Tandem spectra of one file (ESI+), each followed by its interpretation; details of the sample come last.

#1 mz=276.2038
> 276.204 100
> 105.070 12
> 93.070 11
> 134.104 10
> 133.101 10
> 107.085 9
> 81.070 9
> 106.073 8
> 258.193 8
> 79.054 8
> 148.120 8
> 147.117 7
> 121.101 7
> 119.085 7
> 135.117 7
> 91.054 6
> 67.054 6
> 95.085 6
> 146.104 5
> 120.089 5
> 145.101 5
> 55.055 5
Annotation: Composition C18H27O2+; not identified further. The selected precursor is its M+1 isotope peak. (p = 0.95). Retention time: 363 s.

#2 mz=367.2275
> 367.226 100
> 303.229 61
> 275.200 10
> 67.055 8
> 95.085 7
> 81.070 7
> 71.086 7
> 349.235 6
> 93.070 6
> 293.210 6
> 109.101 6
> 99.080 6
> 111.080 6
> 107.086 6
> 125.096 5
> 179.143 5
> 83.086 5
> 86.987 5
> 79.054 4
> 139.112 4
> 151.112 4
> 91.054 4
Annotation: Fragments with one fitting formula: 151.112 C10H15O+, 139.112 C9H15O+, 125.096 C8H13O+, 111.080 C7H11O+, 109.101 C8H13+, 107.086 C8H11+, 99.080 C6H11O+, 95.085 C7H11+, 93.070 C7H9+, 91.054 C7H7+, 83.086 C6H11+, 81.070 C6H9+, 79.054 C6H7+, 71.086 C5H11+, 67.055 C5H7+. Retention time: 363 s.

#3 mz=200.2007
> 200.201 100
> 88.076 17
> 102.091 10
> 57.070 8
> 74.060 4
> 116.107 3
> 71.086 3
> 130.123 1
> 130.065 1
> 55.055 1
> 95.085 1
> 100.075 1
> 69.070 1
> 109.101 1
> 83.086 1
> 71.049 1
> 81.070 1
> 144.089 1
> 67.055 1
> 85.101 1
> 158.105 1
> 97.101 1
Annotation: Likely Dodecanamide, CCCCCCCCCCCC(N)=O or a close isomer (C12H25NO, [M+H]+). (p = 0.76). Retention time: 363 s.
Ranked candidates for C12H25NO [M+H]+: Dodecanamide, CCCCCCCCCCCC(N)=O (76%) | something else (24%)
Annotated peaks: 55.055 = C4H7+ | 57.070 = C4H9+ | 67.055 = C5H7+ | 69.070 = C5H9+ | 71.049 = C4H7O+ | 71.086 = C5H11+ | 74.060 = C3H8NO+ | 81.070 = C6H9+ | 83.086 = C6H11+ | 85.101 = C6H13+ | 88.076 = C4H10NO+ | 95.085 = C7H11+ | 100.075 = C5H10NO+ | 102.091 = C5H12NO+ loss of C7H14 | 109.101 = C8H13+ loss of C4H13NO | 116.107 = C6H14NO+ loss of C6H12 | 130.123 = C7H16NO+ loss of C5H10 | 200.201 = C12H26NO+ (precursor)

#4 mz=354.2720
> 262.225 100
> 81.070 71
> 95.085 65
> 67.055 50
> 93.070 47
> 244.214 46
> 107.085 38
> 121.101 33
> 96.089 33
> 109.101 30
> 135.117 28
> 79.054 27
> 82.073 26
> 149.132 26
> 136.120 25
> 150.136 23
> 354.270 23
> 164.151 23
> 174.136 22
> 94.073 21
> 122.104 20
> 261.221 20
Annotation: Ion C21H37O4+, likely [M+H]+ of C21H36O4; structure open. The selected precursor is its M+1 isotope peak. (p = 0.89). Retention time: 365 s.

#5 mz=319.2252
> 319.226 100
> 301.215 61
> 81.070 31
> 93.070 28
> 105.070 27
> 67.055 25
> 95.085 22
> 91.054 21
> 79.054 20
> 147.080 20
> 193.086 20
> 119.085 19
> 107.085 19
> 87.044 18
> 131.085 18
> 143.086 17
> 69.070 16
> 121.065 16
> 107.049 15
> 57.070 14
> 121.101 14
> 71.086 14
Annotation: Ion formula probably C18H32NaO3+. This ion alone may not settle the call. (p = 0.89). Retention time: 365 s.
Annotated peaks: 57.070 = C4H9+ | 67.055 = C5H7+ | 69.070 = C5H9+ | 71.086 = C5H11+ | 79.054 = C6H7+ | 81.070 = C6H9+ | 87.044 = C4H7O2+ | 91.054 = C7H7+ | 93.070 = C7H9+ | 95.085 = C7H11+ | 105.070 = C8H9+ | 107.049 = C7H7O+ | 107.085 = C8H11+ | 119.085 = C9H11+ | 121.065 = C8H9O+ | 131.085 = C10H11+ | 143.086 = C11H11+ | 147.080 = C10H11O+ | 319.226 = C18H32NaO3+ (precursor)

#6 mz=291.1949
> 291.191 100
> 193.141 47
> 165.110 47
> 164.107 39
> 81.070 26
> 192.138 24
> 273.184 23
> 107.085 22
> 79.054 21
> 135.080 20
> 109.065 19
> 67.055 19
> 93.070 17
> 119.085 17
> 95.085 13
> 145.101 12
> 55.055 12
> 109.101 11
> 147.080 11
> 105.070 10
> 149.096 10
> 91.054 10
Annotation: Neutral losses: H2O to 273.184. Fragments with one fitting formula: 149.096 C10H13O+, 145.101 C11H13+, 135.080 C9H11O+, 119.085 C9H11+, 109.101 C8H13+, 109.065 C7H9O+, 107.085 C8H11+, 105.070 C8H9+, 95.085 C7H11+, 93.070 C7H9+, 91.054 C7H7+, 81.070 C6H9+, 79.054 C6H7+, 67.055 C5H7+, 55.055 C4H7+. Retention time: 366 s.

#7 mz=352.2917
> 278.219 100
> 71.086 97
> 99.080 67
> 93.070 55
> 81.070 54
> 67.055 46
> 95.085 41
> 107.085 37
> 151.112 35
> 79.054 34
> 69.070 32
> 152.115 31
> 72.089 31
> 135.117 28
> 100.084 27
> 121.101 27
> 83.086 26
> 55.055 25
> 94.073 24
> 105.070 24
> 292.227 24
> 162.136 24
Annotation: Fragments with one fitting formula: 151.112 C10H15O+, 135.117 C10H15+, 107.085 C8H11+, 105.070 C8H9+, 99.080 C6H11O+, 95.085 C7H11+, 93.070 C7H9+, 83.086 C6H11+, 81.070 C6H9+, 79.054 C6H7+, 71.086 C5H11+, 69.070 C5H9+, 67.055 C5H7+, 55.055 C4H7+. Retention time: 368 s.

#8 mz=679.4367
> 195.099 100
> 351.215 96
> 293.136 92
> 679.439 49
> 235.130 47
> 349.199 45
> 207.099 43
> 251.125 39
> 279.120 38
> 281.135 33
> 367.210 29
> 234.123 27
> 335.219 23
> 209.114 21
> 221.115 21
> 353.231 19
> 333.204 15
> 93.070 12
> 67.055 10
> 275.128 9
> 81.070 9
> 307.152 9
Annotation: Fragments with one fitting formula: 93.070 C7H9+, 81.070 C6H9+, 67.055 C5H7+. Retention time: 369 s.

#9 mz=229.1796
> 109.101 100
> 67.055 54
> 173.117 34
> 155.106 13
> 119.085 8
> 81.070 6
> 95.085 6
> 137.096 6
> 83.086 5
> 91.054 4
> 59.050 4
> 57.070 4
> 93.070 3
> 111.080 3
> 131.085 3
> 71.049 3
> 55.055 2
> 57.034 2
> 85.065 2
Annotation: Ion C13H25O3+, likely [M+H]+ of C13H24O3; structure open. (p = 0.90). Retention time: 370 s.
Ranked candidates for C13H24O3 [M+H]+: butyl 9-oxononanoate, CCCCOC(=O)CCCCCCCC=O (15%) | butyl 8-oxononanoate, CCCCOC(=O)CCCCCCC(C)=O (5%) | something else (80%)
Annotated peaks: 67.055 = C5H7+ | 81.070 = C6H9+ | 83.086 = C6H11+ | 95.085 = C7H11+ | 109.101 = C8H13+ | 119.085 = C9H11+ | 155.106 = C9H15O2+ loss of C4H10O | 173.117 = C9H17O3+ loss of C4H8

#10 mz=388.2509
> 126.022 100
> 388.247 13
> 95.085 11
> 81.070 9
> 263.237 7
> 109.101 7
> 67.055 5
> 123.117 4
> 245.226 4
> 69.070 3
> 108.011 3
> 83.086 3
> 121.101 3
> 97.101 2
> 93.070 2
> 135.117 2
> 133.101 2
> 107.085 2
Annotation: Likely the lipid FA 18:2 amide of taurine (C20H37NO4S, [M+H]+). (p = 0.83). Retention time: 370 s.
Annotated peaks: 67.055 = C5H7+ | 81.070 = C6H9+ | 95.085 = C7H11+ | 109.101 = C8H13+ | 126.022 = C2H8NO3S+ | 263.237 = C18H31O+ | 388.247 = C20H38NO4S+ (precursor)

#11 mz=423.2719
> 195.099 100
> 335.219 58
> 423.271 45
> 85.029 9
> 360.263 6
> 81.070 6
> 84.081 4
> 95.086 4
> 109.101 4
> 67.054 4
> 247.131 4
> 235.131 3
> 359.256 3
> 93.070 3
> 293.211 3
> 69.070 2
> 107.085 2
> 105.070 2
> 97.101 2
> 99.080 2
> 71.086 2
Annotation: Fragments with one fitting formula: 85.029 C4H5O2+, 81.070 C6H9+. Retention time: 371 s.

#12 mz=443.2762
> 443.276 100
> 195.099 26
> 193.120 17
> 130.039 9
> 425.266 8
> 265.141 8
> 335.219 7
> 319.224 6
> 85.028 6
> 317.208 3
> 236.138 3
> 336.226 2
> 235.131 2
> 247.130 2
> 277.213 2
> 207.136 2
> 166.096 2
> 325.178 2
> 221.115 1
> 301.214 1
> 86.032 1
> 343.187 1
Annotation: Ranked ion formulas (unconfirmed): C25H40NaO5+ 0.40. Neutral losses: H2O to 425.266. Fragments with one fitting formula: 85.028 C4H5O2+. Retention time: 373 s.

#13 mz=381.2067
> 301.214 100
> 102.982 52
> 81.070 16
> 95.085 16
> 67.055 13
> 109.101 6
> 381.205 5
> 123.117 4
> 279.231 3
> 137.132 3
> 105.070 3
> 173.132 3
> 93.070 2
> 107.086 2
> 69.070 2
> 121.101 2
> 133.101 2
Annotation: Ion formula probably C19H34NaO4S+. This ion alone may not settle the call. (p = 0.66). Retention time: 374 s.
Annotated peaks: 67.055 = C5H7+ | 81.070 = C6H9+ | 95.085 = C7H11+ | 102.982 = CH4NaO2S+ | 109.101 = C8H13+ | 301.214 = C18H30NaO2+ loss of CH4O2S | 381.205 = C19H34NaO4S+ (precursor)

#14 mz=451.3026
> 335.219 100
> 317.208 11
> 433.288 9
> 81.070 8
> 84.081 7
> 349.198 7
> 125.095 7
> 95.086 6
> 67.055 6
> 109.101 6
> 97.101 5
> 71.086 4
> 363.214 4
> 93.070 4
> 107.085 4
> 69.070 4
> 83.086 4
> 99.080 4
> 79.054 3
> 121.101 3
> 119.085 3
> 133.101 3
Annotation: Fragments with one fitting formula: 109.101 C8H13+, 97.101 C7H13+, 95.086 C7H11+, 84.081 C5H10N+, 81.070 C6H9+, 67.055 C5H7+. Retention time: 374 s.

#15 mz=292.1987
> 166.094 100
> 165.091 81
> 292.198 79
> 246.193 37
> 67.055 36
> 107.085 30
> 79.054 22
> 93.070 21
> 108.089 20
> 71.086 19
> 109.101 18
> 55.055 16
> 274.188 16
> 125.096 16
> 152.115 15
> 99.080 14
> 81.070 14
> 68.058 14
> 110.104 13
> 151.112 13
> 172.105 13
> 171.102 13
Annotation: Composition C18H27O3+; not identified further. The selected precursor is its M+1 isotope peak. (p = 0.97). Retention time: 375 s.

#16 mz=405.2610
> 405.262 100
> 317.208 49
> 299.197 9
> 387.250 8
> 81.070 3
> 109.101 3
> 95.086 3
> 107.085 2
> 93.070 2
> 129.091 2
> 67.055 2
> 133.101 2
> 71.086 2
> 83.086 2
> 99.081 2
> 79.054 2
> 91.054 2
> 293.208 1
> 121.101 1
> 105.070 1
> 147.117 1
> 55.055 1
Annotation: Ion C22H38NaO5+, likely [M+Na]+ of C22H38O5; structure open. (p = 0.79). Retention time: 379 s.
Annotated peaks: 67.055 = C5H7+ | 71.086 = C5H11+ | 81.070 = C6H9+ | 83.086 = C6H11+ | 93.070 = C7H9+ | 95.086 = C7H11+ | 107.085 = C8H11+ | 109.101 = C8H13+ | 129.091 = C7H13O2+ | 133.101 = C10H13+ | 299.197 = C18H28NaO2+ | 317.208 = C18H30NaO3+ loss of C4H8O2 | 387.250 = C22H36NaO4+ loss of H2O | 405.262 = C22H38NaO5+ (precursor)

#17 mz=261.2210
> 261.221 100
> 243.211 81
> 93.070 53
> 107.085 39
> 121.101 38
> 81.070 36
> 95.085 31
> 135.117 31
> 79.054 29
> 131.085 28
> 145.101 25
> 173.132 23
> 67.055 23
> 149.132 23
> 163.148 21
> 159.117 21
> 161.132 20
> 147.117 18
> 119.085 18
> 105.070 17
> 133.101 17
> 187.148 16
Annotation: Tentatively the lipid FA 18:3 (C18H30O2, [M+H-H2O]+). (p = 0.54). Retention time: 381 s.
Annotated peaks: 67.055 = C5H7+ | 79.054 = C6H7+ | 81.070 = C6H9+ | 93.070 = C7H9+ | 95.085 = C7H11+ | 105.070 = C8H9+ | 107.085 = C8H11+ | 119.085 = C9H11+ | 131.085 = C10H11+ | 133.101 = C10H13+ | 135.117 = C10H15+ | 145.101 = C11H13+ | 147.117 = C11H15+ | 149.132 = C11H17+ | 159.117 = C12H15+ | 161.132 = C12H17+ | 163.148 = C12H19+ loss of C6H10O | 173.132 = C13H17+ loss of C5H12O | 187.148 = C14H19+ loss of C4H10O | 243.211 = C18H27+ loss of H2O | 261.221 = C18H29O+ (precursor)

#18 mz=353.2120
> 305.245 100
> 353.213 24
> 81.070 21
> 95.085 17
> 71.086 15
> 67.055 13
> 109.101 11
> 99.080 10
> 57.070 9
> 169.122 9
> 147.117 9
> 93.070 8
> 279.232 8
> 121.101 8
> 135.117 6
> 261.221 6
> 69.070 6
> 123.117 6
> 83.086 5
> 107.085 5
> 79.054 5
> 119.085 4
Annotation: Ion formula probably C23H29O3+. May be an in-source fragment. Retention time: 382 s.

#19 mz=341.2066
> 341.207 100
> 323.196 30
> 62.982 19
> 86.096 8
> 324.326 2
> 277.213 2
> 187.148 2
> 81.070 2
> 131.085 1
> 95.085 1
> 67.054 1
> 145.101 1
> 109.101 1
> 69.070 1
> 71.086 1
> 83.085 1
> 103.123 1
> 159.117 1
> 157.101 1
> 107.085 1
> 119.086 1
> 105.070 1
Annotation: Ion formula probably C17H29N2O5+. This scan alone may not settle the call. (p = 0.78). Retention time: 382 s.
Annotated peaks: 67.054 = C5H7+ | 81.070 = C6H9+ | 86.096 = C5H12N+ | 95.085 = C7H11+ | 131.085 = C10H11+ | 187.148 = C14H19+ | 323.196 = C17H27N2O4+ loss of H2O | 341.207 = C17H29N2O5+ (precursor)

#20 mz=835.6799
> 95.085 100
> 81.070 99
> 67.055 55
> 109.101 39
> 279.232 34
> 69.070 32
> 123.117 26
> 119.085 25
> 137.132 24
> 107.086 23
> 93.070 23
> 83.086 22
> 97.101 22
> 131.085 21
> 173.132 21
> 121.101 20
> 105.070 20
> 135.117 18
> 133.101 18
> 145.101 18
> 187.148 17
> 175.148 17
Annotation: Fragments with one fitting formula: 173.132 C13H17+, 145.101 C11H13+, 137.132 C10H17+, 135.117 C10H15+, 133.101 C10H13+, 131.085 C10H11+, 123.117 C9H15+, 119.085 C9H11+, 109.101 C8H13+, 107.086 C8H11+, 105.070 C8H9+, 97.101 C7H13+, 95.085 C7H11+, 93.070 C7H9+, 83.086 C6H11+, 81.070 C6H9+, 69.070 C5H9+, 67.055 C5H7+. Retention time: 383 s.

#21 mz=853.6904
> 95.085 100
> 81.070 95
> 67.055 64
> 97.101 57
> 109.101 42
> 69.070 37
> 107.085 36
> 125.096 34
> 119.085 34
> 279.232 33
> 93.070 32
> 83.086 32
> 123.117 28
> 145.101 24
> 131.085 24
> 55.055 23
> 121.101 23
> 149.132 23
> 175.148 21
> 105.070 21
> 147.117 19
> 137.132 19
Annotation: Fragments with one fitting formula: 149.132 C11H17+, 147.117 C11H15+, 145.101 C11H13+, 137.132 C10H17+, 131.085 C10H11+, 125.096 C8H13O+, 123.117 C9H15+, 119.085 C9H11+, 109.101 C8H13+, 107.085 C8H11+, 105.070 C8H9+, 97.101 C7H13+, 95.085 C7H11+, 93.070 C7H9+, 83.086 C6H11+, 81.070 C6H9+, 69.070 C5H9+, 67.055 C5H7+. Retention time: 384 s.

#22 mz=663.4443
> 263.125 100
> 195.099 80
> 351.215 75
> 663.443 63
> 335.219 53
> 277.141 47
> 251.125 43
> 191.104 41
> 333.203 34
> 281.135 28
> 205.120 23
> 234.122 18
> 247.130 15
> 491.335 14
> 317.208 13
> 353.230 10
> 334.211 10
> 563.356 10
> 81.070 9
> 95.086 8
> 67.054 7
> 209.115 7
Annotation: Ion C36H64NaO9+, likely [M+Na]+ of C36H64O9; structure open. (p = 0.76). Retention time: 384 s.
Annotated peaks: 67.054 = C5H7+ | 81.070 = C6H9+ | 95.086 = C7H11+ | 191.104 = C10H16NaO2+ | 195.099 = C9H16NaO3+ | 205.120 = C11H18NaO2+ | 209.115 = C10H18NaO3+ | 247.130 = C13H20NaO3+ | 251.125 = C12H20NaO4+ | 263.125 = C13H20NaO4+ | 277.141 = C14H22NaO4+ | 281.135 = C13H22NaO5+ | 317.208 = C18H30NaO3+ | 333.203 = C18H30NaO4+ | 335.219 = C18H32NaO4+ | 351.215 = C18H32NaO5+ | 353.230 = C18H34NaO5+ | 563.356 = C30H52NaO8+ | 663.443 = C36H64NaO9+ (precursor)

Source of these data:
Source given for the study: environmental samples
Acquired on: Q Exactive
Method: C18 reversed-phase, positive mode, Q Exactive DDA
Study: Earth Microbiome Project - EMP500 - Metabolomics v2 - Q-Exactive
